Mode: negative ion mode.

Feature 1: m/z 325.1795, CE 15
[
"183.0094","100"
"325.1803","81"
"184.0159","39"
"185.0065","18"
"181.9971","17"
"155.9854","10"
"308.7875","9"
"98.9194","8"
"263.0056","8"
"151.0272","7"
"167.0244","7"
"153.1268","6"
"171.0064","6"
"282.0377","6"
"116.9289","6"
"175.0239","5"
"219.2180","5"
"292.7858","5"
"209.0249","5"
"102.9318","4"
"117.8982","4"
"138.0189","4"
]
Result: Formula candidates: C13H29N2O5S-, score 0.12. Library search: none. tR 8.8 min.

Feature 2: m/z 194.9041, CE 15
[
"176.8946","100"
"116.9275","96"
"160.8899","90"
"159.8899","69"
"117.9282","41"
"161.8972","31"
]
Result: Reads as inorganic or metal-containing ion. The spectrum may be mixed. tR 8.9 min.

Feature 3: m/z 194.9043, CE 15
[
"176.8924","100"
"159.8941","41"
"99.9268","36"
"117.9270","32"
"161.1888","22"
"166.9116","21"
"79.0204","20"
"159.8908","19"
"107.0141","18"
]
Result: Reads as inorganic or metal-containing ion. A better scan would help confirm this. The spectrum may be mixed. tR 9.1 min.

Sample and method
MS platform: Waters SYNAPT G2-S
